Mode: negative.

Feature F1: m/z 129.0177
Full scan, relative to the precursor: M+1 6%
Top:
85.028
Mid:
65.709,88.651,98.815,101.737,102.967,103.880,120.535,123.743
Ion formula probably C5H5O4-. Much of the strong signal is not assigned to this ion. Retention 3.6 min. Collision energy 30.

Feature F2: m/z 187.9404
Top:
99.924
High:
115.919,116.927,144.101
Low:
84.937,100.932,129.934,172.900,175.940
Reads as inorganic or metal-containing ion. Estimated probability 0.80. Retention 3.6 min. Collision energy 30.

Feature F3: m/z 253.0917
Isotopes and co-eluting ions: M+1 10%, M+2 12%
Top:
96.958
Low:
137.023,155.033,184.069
Ion formula probably C9H17O8-. This scan alone may not settle the call. Retention 3.5 min. Collision energy 30.

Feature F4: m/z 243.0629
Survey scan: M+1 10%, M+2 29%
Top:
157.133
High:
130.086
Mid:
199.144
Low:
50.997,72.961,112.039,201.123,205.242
Ion formula probably C8H16ClO6-. Another ion of the same compound would help confirm this. Retention 3.6 min. Collision energy 30.

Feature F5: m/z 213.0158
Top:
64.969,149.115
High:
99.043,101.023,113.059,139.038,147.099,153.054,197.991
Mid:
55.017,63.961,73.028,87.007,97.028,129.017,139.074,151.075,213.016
The ion is C6H10ClO6-. This scan alone may not settle the call. The spectrum may be mixed. Retention 3.5 min. Collision energy 30.

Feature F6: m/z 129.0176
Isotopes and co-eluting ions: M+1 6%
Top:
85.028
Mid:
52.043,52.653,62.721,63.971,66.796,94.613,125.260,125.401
Ion formula probably C5H5O4-. Much of the strong signal is not assigned to this ion. Retention 3.6 min. Collision energy 30.

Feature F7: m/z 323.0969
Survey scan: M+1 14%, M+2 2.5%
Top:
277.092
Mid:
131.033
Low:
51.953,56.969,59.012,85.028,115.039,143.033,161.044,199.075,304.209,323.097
Ion formula probably C12H19O10-. Estimated probability 0.59. Retention 3.6 min. Collision energy 30.
Peaks:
- 59.012 C2H3O2-
- 85.028 C4H5O2-
- 131.033 C5H7O4- (C7H12O6 lost)
- 277.092 C11H17O8- (CH2O2 lost)
- 323.097 C12H19O10- precursor

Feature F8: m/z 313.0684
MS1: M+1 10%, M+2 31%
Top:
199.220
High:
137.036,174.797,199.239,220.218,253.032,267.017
The ion is C11H18ClO8-. Another ion of the same compound would help confirm this. Much of the strong signal is not assigned to this ion. Retention 3.6 min. Collision energy 30.

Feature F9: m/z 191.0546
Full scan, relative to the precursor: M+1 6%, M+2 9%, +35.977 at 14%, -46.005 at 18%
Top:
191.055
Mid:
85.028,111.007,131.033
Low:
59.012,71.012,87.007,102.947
Ion formula probably C7H11O6-. Estimated probability 0.50. Retention 4.3 min. Collision energy 30.
Peaks:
- 59.012 C2H3O2- (C5H8O4 lost)
- 71.012 C3H3O2- (C4H8O4 lost)
- 85.028 C4H5O2- (C3H6O4 lost)
- 87.007 C3H3O3- (C4H8O3 lost)
- 111.007 C5H3O3- (C2H8O3 lost)
- 131.033 C5H7O4- (C2H4O2 lost)
- 191.055 C7H11O6- precursor

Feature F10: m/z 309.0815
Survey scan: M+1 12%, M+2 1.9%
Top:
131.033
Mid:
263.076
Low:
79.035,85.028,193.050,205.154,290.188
The ion is C11H17O10-. This scan alone may not settle the call. Estimated probability 0.94. Retention 3.5 min. Collision energy 30.
Peaks:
- 85.028 C4H5O2-
- 131.033 C5H7O4- (C6H10O6 lost)
- 263.076 C10H15O8- (CH2O2 lost)

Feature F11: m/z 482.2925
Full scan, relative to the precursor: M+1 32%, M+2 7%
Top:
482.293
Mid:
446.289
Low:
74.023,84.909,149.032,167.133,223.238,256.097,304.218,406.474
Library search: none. Tentative formulas, best first: C26H44NO5S- (score 0.51, explains 70%). The first would be C26H45NO5S as [M-H]-. By mass alone: 74.023 C2H4NO2-. Retention 3.9 min. Collision energy 30.

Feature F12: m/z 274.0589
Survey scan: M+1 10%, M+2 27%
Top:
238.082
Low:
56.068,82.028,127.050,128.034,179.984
[M+Cl]- of C10H13N3O4; a weak lead is N-(2,6-dioxopiperidin-3-yl)-5-oxopyrrolidine-2-carboxamide, O=C1CCC(NC(=O)C2CCC(=O)N2)C(=O)N1 or something close to it. Class: Carboxylic acids and derivatives. Estimated probability 0.62. Retention 4.1 min. Collision energy 30.
Structure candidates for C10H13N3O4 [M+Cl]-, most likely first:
- N-(2,6-dioxopiperidin-3-yl)-5-oxopyrrolidine-2-carboxamide, O=C1CCC(NC(=O)C2CCC(=O)N2)C(=O)N1, p=0.62
- none of these, p=0.38
Peaks:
- 82.028 C4H4NO- (C6H9ClN2O3 lost)
- 127.050 C5H7N2O2- (C5H6ClNO2 lost)
- 128.034 C5H6NO3- (C5H7ClN2O lost)
- 238.082 C10H12N3O4- (HCl lost)

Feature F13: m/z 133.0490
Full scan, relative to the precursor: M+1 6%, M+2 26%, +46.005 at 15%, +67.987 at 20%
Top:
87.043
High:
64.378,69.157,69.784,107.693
Ion formula probably C5H9O4-. This scan alone may not settle the call. Retention 3.9 min. Collision energy 30.

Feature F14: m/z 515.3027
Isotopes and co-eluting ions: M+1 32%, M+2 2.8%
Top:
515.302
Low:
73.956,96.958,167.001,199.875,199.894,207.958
The ion is C27H47O7S-. This scan alone may not settle the call. Retention 3.6 min. Collision energy 30.

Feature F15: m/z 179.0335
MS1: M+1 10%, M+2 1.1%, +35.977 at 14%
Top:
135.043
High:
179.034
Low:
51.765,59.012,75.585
Ion C9H7O4-, likely [M-H]- of C9H8O4; structure open. This scan alone may not settle the call. Estimated probability 0.92. Retention 4.2 min. Collision energy 30.
Structure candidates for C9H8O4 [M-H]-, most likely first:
- Caffeic acid, O=C(O)C=Cc1ccc(O)c(O)c1, p=0.31
- Umbellic acid, O=C(O)C=Cc1ccc(O)cc1O, p=0.07
- 2,3-Dihydroxycinnamic acid, O=C(O)C=Cc1cccc(O)c1O, p=0.04
- none of these, p=0.58
Peaks:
- 135.043 C8H7O2- (CO2 lost)
- 179.034 C9H7O4- precursor

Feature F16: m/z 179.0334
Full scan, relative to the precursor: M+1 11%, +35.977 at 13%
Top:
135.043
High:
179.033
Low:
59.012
Ion C9H7O4-, likely [M-H]- of C9H8O4; structure open. This scan alone may not settle the call. Estimated probability 0.85. Retention 4.3 min. Collision energy 30.
Structure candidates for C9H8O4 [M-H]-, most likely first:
- Phenylmalonic acid, O=C(O)C(C(=O)O)c1ccccc1, p=0.14
- Caffeic acid, O=C(O)C=Cc1ccc(O)c(O)c1, p=0.07
- COC(=O)c1ccc(C(=O)O)cc1, p=0.07
- Umbellic acid, O=C(O)C=Cc1ccc(O)cc1O, p=0.05
- Homophthalic acid, O=C(O)Cc1ccccc1C(=O)O, p=0.05
- none of these, p=0.62
Peaks:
- 135.043 C8H7O2- (CO2 lost)
- 179.033 C9H7O4- precursor

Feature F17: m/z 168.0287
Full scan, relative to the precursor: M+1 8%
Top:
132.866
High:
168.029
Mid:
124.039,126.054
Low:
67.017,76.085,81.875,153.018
The ion is C7H6NO4-. Much of the strong signal is not assigned to this ion. Retention 3.9 min. Collision energy 30.

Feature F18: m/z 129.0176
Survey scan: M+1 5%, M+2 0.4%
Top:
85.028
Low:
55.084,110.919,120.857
Ion formula probably C5H5O4-. Estimated probability 0.52. Retention 3.5 min. Collision energy 30.
Structure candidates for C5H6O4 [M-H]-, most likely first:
- Itaconic acid, C=C(CC(=O)O)C(=O)O, p=0.27
- none of these, p=0.73
Peaks:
- 85.028 C4H5O2- (CO2 lost)

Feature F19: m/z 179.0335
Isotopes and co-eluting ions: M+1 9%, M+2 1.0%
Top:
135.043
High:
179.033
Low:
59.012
Ion C9H7O4-, likely [M-H]- of C9H8O4; structure open. This scan alone may not settle the call. Estimated probability 0.85. Retention 4.4 min. Collision energy 30.
Structure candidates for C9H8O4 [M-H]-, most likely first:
- Phenylmalonic acid, O=C(O)C(C(=O)O)c1ccccc1, p=0.14
- Caffeic acid, O=C(O)C=Cc1ccc(O)c(O)c1, p=0.07
- COC(=O)c1ccc(C(=O)O)cc1, p=0.07
- Umbellic acid, O=C(O)C=Cc1ccc(O)cc1O, p=0.05
- Homophthalic acid, O=C(O)Cc1ccccc1C(=O)O, p=0.05
- none of these, p=0.62
Peaks:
- 135.043 C8H7O2- (CO2 lost)
- 179.033 C9H7O4- precursor

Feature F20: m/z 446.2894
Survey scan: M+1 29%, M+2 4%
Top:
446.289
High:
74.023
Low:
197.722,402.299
Ion formula probably C26H40NO5-. Estimated probability 0.62. Retention 4.0 min. Collision energy 30.
Structure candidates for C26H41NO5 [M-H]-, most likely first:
- 7-oxo-glycolithocholate, CC(CCC(=O)NCC(=O)O)C1CCC2C3C(=O)CC4CC(O)CCC4(C)C3CCC12C, p=0.21
- CC(CCC(=O)NCC(=O)O)C1CCC2C3CCC4CC(=O)CCC4(C)C3CC(O)C12C (in silico), p=0.04
- none of these, p=0.75
Peaks:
- 74.023 C2H4NO2-
- 446.289 C26H40NO5- precursor

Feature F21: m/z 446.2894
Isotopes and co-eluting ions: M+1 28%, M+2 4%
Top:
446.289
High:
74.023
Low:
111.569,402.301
Ion formula probably C26H40NO5-. Estimated probability 0.62. Retention 3.7 min. Collision energy 30.
Structure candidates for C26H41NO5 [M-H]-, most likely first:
- 7-oxo-glycolithocholate, CC(CCC(=O)NCC(=O)O)C1CCC2C3C(=O)CC4CC(O)CCC4(C)C3CCC12C, p=0.21
- CC(CCC(=O)NCC(=O)O)C1CCC2C3CCC4CC(=O)CCC4(C)C3CC(O)C12C (in silico), p=0.04
- none of these, p=0.75
Peaks:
- 74.023 C2H4NO2-
- 446.289 C26H40NO5- precursor

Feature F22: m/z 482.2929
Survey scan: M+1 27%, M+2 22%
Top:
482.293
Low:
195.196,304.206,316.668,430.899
[M-H]- of C26H45NO5S; a weak lead is Taurolithocholic acid, CC(CCC(=O)NCCS(=O)(=O)O)C1CCC2C3CCC4CC(O)CCC4(C)C3CCC12C or something close to it. Estimated probability 0.52. Retention 4.4 min. Collision energy 30.
Structure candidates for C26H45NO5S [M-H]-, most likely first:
- Taurolithocholic acid, CC(CCC(=O)NCCS(=O)(=O)O)C1CCC2C3CCC4CC(O)CCC4(C)C3CCC12C, p=0.48
- none of these, p=0.52
Peaks:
- 304.206 C19H30NS- (C7H14O5 lost)
- 482.293 C26H44NO5S- precursor

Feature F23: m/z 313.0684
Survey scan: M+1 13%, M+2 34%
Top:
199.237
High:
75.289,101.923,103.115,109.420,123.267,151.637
The ion is C11H18ClO8-. Another ion of the same compound would help confirm this. Much of the strong signal is not assigned to this ion. Retention 3.5 min. Collision energy 30.

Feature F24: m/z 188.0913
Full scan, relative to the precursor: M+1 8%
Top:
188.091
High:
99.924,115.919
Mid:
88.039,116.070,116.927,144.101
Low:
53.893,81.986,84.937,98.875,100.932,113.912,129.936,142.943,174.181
Ion C8H14NO4-, likely [M-H]- of C8H15NO4; structure open. Retention 3.5 min. Collision energy 30.

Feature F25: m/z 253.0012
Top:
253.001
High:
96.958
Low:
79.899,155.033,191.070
Ion formula probably C7H9O8S-. Estimated probability 0.77. The spectrum may be mixed. Retention 3.5 min. Collision energy 30.
Structure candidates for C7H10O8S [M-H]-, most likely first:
- CC1OC(C(=O)O)=CC(O)C1OS(=O)(=O)O, p=0.13
- 4-hydroxy-3-methylidene-5-sulfooxyoxane-2-carboxylic acid, C=C1C(C(=O)O)OCC(OS(=O)(=O)O)C1O, p=0.08
- 3,4-dihydroxy-5-(sulfooxy)cyclohex-1-ene-1-carboxylic acid, O=C(O)C1=CC(O)C(O)C(OS(=O)(=O)O)C1, p=0.06
- 3,5-dihydroxy-4-(sulfooxy)cyclohex-1-ene-1-carboxylic acid, O=C(O)C1=CC(O)C(OS(=O)(=O)O)C(O)C1, p=0.04
- none of these, p=0.69
Peaks:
- 96.958 HO4S- (C7H8O4 lost)
- 155.033 C7H7O4- (H2O4S lost)
- 253.001 C7H9O8S- precursor

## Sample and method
Sample origin: Homo sapiens
MS platform: Thermo Q Exactive Plus Orbitrap
Time: time point 13
Method: HILIC, negative mode
Material: jejunum lumen supernatant
Sample: factor: Time point 13
Title: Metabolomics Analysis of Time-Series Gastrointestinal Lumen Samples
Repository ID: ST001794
